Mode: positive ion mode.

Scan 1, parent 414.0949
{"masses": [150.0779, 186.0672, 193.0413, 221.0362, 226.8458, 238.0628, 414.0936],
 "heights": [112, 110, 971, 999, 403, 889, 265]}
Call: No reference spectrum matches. Ranked ion formulas (unconfirmed): C18H21ClNO8+ (77% of fragment height); C17H21NO9P+ (77% of fragment height). Neutral losses: C6H8O6 to 238.0628. Collision energy 30.

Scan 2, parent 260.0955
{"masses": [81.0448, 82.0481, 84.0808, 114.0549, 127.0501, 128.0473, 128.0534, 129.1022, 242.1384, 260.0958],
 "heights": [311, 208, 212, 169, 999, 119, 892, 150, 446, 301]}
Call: Likely formula C10H14N2O6 ([M+H]+, ion C10H15N2O6+). The selected precursor is its M+1 isotope peak. Collision energy 30.

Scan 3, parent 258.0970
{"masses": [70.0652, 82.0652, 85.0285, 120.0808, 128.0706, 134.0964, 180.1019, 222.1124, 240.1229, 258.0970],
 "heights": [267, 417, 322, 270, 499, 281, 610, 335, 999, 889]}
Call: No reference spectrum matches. Formula: undetermined. Neutral losses: C6H8O6 to 82.0652. Fragments with one fitting formula: 128.0706 C6H10NO2+, 120.0808 C8H10N+, 85.0285 C4H5O2+, 82.0652 C5H8N+, 70.0652 C4H8N+. Often a marker: 120.0808 (phenylalanine immonium), 70.0652 (proline immonium); isomers are possible. Collision energy 30.

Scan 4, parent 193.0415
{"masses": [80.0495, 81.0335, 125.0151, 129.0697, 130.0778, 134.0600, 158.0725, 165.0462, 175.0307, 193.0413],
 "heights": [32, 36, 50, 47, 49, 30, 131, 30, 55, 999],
 "label": ["", "C5H5O+", "C7H6Cl+", "C10H9+", "C10H10+•", "", "C11H10O+•", "C10H10Cl+", "C11H8Cl+", "precursor"]}
Call: Likely formula C11H9ClO ([M+H]+, ion C11H10ClO+). Collision energy 30.

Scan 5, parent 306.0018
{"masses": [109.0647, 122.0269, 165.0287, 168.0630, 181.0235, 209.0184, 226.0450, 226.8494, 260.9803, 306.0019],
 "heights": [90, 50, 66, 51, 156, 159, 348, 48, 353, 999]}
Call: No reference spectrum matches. Formula: undetermined. Neutral losses: CH3NO to 260.9803, SO3 to 226.0450. Collision energy 30.

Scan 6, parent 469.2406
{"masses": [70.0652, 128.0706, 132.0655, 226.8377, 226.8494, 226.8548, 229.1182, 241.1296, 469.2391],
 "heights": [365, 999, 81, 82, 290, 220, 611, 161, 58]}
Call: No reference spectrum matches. Formula: undetermined. Fragments with one fitting formula: 132.0655 C5H10NO3+, 128.0706 C6H10NO2+, 70.0652 C4H8N+. Often a marker: 70.0652 (proline immonium); isomers are possible. Collision energy 30.

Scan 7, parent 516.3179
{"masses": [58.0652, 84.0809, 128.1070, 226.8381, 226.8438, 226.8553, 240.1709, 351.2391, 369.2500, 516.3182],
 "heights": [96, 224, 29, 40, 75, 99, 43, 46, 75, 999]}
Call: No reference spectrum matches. Formula: undetermined. Fragments with one fitting formula: 128.1070 C7H14NO+, 84.0809 C5H10N+, 58.0652 C3H8N+. Often a marker: 84.0809 (lysine or pipecolate immonium); isomers are possible. Collision energy 30.

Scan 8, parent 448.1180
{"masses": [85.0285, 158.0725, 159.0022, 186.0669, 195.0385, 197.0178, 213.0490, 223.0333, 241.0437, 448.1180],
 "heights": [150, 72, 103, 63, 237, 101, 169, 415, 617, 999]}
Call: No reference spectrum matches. Formula: undetermined. Fragments with one fitting formula: 85.0285 C4H5O2+. Collision energy 30.

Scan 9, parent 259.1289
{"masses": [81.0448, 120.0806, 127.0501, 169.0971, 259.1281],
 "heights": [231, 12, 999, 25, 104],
 "label": ["C4H5N2+", "", "C5H7N2O2+", "", "precursor"]}
Call: Likely formula C11H18N2O5 ([M+H]+, ion C11H19N2O5+). Collision energy 30.

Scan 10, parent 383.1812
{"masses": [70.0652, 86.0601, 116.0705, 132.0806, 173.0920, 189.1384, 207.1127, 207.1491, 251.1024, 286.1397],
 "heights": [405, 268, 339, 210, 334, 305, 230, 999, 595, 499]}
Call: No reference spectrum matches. Formula: undetermined. Neutral losses: C6H8O6 to 207.1491. Fragments with one fitting formula: 173.0920 C7H13N2O3+, 132.0806 C9H10N+, 116.0705 C5H10NO2+, 86.0601 C4H8NO+, 70.0652 C4H8N+. Often a marker: 70.0652 (proline immonium); isomers are possible. Collision energy 30.

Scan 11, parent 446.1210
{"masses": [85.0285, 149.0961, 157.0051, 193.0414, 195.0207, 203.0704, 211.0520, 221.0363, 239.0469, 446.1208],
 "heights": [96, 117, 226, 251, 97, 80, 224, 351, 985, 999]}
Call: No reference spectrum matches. Ranked ion formulas (unconfirmed): C18H25NO10P+ (96% of fragment height); C19H25ClNO9+ (96% of fragment height). Fragments with one fitting formula: 149.0961 C10H13O+, 85.0285 C4H5O2+. Collision energy 30.

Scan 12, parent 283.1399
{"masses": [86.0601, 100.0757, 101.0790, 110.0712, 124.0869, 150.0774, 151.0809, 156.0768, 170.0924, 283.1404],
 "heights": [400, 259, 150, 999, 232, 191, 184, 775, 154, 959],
 "label": ["C4H8NO+", "C5H10NO+", "", "C5H8N3+", "C6H10N3+", "", "", "C6H10N3O2+", "C7H12N3O2+", "precursor"]}
Call: [M+H]+ of C12H18N4O4; a weak lead is CC(=O)NCCCC(=O)NC(Cc1cnc[nH]1)C(=O)O or something close to it. Collision energy 30.
Structure candidates for C12H18N4O4 [M+H]+, most likely first: 0.41 CC(=O)NCCCC(=O)NC(Cc1cnc[nH]1)C(=O)O; 0.59 other

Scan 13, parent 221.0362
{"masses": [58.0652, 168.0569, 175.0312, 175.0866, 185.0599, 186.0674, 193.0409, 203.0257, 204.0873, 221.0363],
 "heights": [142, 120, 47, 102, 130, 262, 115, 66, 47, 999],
 "label": ["", "C12H8O+•", "C11H8Cl+", "", "C12H9O2+", "C12H10O2+•", "C11H10ClO+", "C12H8ClO+", "", "precursor"]}
Call: Likely formula C12H9ClO2 ([M+H]+, ion C12H10ClO2+). Collision energy 30.

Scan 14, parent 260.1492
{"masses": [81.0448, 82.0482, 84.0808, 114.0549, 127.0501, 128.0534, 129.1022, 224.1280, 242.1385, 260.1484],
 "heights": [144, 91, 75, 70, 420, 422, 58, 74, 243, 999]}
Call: Ion formula probably C12H22NO5+. The call may need more than this one scan. Collision energy 30.

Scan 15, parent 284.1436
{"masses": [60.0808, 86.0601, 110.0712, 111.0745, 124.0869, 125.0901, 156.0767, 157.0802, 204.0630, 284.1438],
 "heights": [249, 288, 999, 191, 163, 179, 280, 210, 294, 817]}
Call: Likely formula C12H18N4O4 ([M+H]+, ion C12H19N4O4+). The selected precursor is its M+1 isotope peak. Collision energy 30.

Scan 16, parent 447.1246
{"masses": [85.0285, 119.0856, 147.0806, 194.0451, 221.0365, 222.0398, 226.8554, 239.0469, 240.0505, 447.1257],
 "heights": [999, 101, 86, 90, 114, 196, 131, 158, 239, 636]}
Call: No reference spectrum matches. Formula: undetermined. Fragments with one fitting formula: 119.0856 C9H11+, 85.0285 C4H5O2+. Collision energy 30.

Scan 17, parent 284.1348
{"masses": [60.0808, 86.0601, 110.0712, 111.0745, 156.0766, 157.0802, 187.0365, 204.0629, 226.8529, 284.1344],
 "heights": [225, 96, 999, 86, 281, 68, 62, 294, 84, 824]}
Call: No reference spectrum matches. Ranked ion formulas (unconfirmed): C11H18N5O4+ (58% of fragment height). Top candidate: [M+H]+ of C11H17N5O4. Assuming C11H18N5O4+: fragment formulas: 156.0766 C6H10N3O2+, 110.0712 C5H8N3+, 86.0601 C4H8NO+, 60.0808 C3H10N+. Collision energy 30.

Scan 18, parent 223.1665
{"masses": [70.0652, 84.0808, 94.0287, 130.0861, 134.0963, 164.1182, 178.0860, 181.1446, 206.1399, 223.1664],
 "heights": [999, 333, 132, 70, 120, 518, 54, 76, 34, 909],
 "label": ["C4H8N+", "C5H10N+", "", "", "", "C9H14N3+", "", "C9H17N4+", "", "precursor"]}
Call: Likely formula C10H18N6 ([M+H]+, ion C10H19N6+). Collision energy 30.

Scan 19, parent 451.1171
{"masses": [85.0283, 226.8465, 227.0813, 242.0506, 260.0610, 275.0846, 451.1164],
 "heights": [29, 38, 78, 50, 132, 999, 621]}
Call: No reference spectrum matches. Ranked ion formulas (unconfirmed): C20H23N2O8S+ (91% of fragment height). Neutral losses: C6H8O6 to 275.0846. Collision energy 30.

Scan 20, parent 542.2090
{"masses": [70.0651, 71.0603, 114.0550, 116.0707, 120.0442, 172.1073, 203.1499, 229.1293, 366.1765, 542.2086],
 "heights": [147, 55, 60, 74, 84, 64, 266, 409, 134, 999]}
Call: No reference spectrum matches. Ranked ion formulas (unconfirmed): C22H32N5O11+ (93% of fragment height). Neutral losses: C6H8O6 to 366.1765. Fragments with one fitting formula: 116.0707 C5H10NO2+, 114.0550 C5H8NO2+, 71.0603 C3H7N2+, 70.0651 C4H8N+. Often a marker: 70.0651 (proline immonium); isomers are possible. Collision energy 30.

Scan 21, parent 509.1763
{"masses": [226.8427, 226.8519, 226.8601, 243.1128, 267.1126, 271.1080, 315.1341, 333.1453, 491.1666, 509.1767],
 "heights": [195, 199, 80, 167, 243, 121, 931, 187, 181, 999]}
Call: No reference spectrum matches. Ranked ion formulas (unconfirmed): C23H29N2O11+ (74% of fragment height). Assuming C23H29N2O11+: main product ions: 491.1666 C23H27N2O10+, 333.1453 C17H21N2O5+, 315.1341 C17H19N2O4+, 271.1080 C15H15N2O3+, 267.1126 C16H15N2O2+, 243.1128 C14H15N2O2+. Neutral losses: H2O to 491.1666, C6H8O6 to 333.1453. Collision energy 30.

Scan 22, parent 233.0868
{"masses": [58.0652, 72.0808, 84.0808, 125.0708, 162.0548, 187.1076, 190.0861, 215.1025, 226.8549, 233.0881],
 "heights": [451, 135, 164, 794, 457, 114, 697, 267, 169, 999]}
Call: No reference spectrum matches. Formula: undetermined. Collision energy 30.

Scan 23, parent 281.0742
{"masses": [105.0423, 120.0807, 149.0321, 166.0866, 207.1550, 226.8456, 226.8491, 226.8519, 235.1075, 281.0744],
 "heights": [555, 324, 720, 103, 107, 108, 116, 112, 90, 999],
 "label": ["C4H6N2Na+", "C8H10N+", "C5H6N2NaO2+", "C9H12NO2+", "", "", "", "", "", "precursor"]}
Call: Ion formula probably C10H14N2NaO6+. Collision energy 30.
Structure candidates for C10H14N2O6 [M+Na]+, most likely first: 0.29 5-Methyluridine, Cc1cn(C2OC(CO)C(O)C2O)c(=O)[nH]c1=O; 0.71 other

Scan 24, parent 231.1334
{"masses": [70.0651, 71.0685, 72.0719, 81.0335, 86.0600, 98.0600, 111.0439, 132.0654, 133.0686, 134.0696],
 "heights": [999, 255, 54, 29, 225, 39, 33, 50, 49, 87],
 "label": ["C4H8N+", "", "", "", "C4H8NO+", "", "", "C5H10NO3+", "", ""]}
Call: Ion formula probably C10H19N2O4+. Another ion of the same compound would help confirm this. Collision energy 30.

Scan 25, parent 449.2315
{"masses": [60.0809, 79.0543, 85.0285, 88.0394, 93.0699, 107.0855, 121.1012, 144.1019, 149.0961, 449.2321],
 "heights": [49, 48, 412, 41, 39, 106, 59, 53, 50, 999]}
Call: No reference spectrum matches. Ranked ion formulas (unconfirmed): C20H37N2O7S+ (92% of fragment height). Assuming C20H37N2O7S+: peaks explained: 149.0961 C10H13O+, 144.1019 C7H14NO2+, 121.1012 C9H13+, 107.0855 C8H11+, 93.0699 C7H9+, 88.0394 C3H6NO2+, 85.0285 C4H5O2+, 79.0543 C6H7+, 60.0809 C3H10N+. Collision energy 30.

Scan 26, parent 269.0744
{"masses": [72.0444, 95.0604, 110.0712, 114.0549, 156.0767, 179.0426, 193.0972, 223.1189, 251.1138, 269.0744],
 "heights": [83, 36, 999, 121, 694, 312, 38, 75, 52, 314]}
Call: Ion formula C9H14N2NaO6+; adduct and structure open. Another ion of the same compound would help confirm this. Collision energy 30.

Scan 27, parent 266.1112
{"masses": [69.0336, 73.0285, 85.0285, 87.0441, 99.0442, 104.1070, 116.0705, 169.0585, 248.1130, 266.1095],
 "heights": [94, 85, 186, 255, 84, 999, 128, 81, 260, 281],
 "label": ["C4H5O+", "C3H5O2+", "C4H5O2+", "C4H7O2+", "C5H7O2+", "C5H14NO+", "C5H10NO2+", "C5H10N2NaO3+", "", "precursor"]}
Call: Likely formula C10H17N3O4 ([M+Na]+, ion C10H17N3NaO4+). Another ion of the same compound would help confirm this. Collision energy 30.

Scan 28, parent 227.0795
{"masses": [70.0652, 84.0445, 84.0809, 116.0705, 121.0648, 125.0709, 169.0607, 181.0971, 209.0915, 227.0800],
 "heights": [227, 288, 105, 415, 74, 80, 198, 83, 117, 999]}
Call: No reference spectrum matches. Formula: undetermined. Fragments with one fitting formula: 125.0709 C6H9N2O+, 121.0648 C8H9O+, 116.0705 C5H10NO2+, 84.0809 C5H10N+, 84.0445 C4H6NO+, 70.0652 C4H8N+. Often a marker: 84.0809 (lysine or pipecolate immonium), 84.0445 (glutamate or glutamine fragment), 70.0652 (proline immonium); isomers are possible. Collision energy 30.

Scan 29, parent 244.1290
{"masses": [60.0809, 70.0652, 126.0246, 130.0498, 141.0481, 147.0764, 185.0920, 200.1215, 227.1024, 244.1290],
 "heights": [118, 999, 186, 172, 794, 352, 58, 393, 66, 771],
 "label": ["C3H10N+", "C4H8N+", "", "C5H8NO3+", "", "C5H11N2O3+", "C8H13N2O3+", "", "C10H15N2O4+", "precursor"]}
Call: Likely formula C10H17N3O4 ([M+H]+, ion C10H18N3O4+). Class: Carboxylic acids and derivatives. Collision energy 30.

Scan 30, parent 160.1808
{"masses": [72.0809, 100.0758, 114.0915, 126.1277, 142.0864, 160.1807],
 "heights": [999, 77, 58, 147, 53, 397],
 "label": ["C4H10N+", "", "", "", "", "precursor"]}
Call: Ion formula probably C8H22N3+. The call may need more than this one scan. Collision energy 30.
